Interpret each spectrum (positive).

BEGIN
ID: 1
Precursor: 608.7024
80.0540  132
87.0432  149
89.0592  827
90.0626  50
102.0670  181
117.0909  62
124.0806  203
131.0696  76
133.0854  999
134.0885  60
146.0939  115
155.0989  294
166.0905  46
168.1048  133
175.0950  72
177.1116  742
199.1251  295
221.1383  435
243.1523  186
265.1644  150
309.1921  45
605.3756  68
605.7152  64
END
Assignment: Fragments with one fitting formula: 117.0909 C6H13O2+, 89.0592 C4H9O2+. Commonly read as 89.0592 (polyethylene glycol unit), though other structures fit. No formula scored well. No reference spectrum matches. Eluted at 246 s.

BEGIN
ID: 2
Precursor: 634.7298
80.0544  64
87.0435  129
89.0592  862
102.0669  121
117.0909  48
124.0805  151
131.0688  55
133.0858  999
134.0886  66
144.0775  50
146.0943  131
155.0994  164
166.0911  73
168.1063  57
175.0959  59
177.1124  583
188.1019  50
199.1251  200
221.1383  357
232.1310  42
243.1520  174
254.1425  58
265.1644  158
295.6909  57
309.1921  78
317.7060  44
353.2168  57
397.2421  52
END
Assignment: Fragments with one fitting formula: 133.0858 C6H13O3+, 89.0592 C4H9O2+, 87.0435 C4H7O2+. Commonly read as 133.0858 (polyethylene glycol unit), 89.0592 (polyethylene glycol unit), though other structures fit. No formula scored well. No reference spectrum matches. Eluted at 247 s.

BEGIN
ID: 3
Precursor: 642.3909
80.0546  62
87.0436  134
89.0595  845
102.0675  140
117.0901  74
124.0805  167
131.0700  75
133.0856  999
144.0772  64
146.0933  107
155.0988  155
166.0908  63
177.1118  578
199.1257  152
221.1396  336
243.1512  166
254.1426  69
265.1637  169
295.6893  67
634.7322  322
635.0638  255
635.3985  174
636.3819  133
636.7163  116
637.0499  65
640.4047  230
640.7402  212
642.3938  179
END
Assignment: Fragments with one fitting formula: 144.0772 C5H10N3O2+, 133.0856 C6H13O3+, 131.0700 C6H11O3+, 89.0595 C4H9O2+, 87.0436 C4H7O2+. Commonly read as 133.0856 (polyethylene glycol unit), 89.0595 (polyethylene glycol unit), though other structures fit. No formula scored well. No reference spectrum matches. Eluted at 247 s.

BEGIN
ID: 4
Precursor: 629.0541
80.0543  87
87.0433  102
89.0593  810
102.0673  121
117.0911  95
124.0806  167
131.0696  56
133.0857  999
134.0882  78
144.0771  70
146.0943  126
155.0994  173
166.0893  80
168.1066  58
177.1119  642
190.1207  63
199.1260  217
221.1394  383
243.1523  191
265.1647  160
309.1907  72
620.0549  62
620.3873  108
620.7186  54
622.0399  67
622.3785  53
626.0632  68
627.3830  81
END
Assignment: Fragments with one fitting formula: 144.0771 C5H10N3O2+, 133.0857 C6H13O3+, 117.0911 C6H13O2+, 89.0593 C4H9O2+. Commonly read as 133.0857 (polyethylene glycol unit), 89.0593 (polyethylene glycol unit), though other structures fit. No formula scored well. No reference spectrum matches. Eluted at 247 s.

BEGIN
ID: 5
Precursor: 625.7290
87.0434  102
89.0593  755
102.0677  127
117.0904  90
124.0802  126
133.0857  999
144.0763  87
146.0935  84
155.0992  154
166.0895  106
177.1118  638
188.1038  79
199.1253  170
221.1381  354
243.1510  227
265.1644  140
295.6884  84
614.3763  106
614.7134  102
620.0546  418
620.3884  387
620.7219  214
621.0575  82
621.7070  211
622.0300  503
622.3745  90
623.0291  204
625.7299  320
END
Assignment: Fragments with one fitting formula: 144.0763 C5H10N3O2+, 133.0857 C6H13O3+, 89.0593 C4H9O2+. Commonly read as 133.0857 (polyethylene glycol unit), 89.0593 (polyethylene glycol unit), though other structures fit. No formula scored well. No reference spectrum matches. Eluted at 246 s.

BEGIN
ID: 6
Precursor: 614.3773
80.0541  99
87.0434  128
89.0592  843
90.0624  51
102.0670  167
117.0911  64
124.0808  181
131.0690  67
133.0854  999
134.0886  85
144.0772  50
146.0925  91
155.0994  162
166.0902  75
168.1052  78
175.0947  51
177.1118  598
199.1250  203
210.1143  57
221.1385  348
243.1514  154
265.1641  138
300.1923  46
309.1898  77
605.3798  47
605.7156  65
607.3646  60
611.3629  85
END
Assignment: Fragments with one fitting formula: 146.0925 C5H12N3O2+, 144.0772 C5H10N3O2+, 133.0854 C6H13O3+, 117.0911 C6H13O2+, 89.0592 C4H9O2+. Commonly read as 133.0854 (polyethylene glycol unit), 89.0592 (polyethylene glycol unit), though other structures fit. No formula scored well. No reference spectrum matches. Eluted at 246 s.

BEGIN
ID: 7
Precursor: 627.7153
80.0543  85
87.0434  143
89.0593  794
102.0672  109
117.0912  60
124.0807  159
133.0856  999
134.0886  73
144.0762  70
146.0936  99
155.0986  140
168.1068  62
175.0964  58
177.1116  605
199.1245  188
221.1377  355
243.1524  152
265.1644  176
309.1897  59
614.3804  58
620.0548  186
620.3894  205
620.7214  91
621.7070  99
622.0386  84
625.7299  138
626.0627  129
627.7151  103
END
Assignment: Fragments with one fitting formula: 144.0762 C5H10N3O2+, 133.0856 C6H13O3+, 117.0912 C6H13O2+, 89.0593 C4H9O2+. Commonly read as 133.0856 (polyethylene glycol unit), 89.0593 (polyethylene glycol unit), though other structures fit. No formula scored well. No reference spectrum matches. Eluted at 246 s.

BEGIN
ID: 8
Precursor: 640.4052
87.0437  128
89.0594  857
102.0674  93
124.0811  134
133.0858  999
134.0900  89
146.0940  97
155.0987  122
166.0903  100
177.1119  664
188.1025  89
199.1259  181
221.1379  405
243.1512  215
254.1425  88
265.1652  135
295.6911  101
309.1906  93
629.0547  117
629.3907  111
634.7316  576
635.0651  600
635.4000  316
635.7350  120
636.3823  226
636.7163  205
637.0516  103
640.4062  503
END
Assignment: Fragments with one fitting formula: 133.0858 C6H13O3+, 89.0594 C4H9O2+, 87.0437 C4H7O2+. Commonly read as 133.0858 (polyethylene glycol unit), 89.0594 (polyethylene glycol unit), though other structures fit. No formula scored well. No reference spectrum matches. Eluted at 246 s.

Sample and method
Sample origin: Homo sapiens
Mass spectrometer: maXis impact HD
Study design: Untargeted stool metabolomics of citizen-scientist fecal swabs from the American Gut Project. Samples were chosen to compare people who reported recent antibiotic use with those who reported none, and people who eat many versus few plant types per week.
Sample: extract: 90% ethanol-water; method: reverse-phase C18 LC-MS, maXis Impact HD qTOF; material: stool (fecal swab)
Study: American Gut Phase 1 - Metabolomics
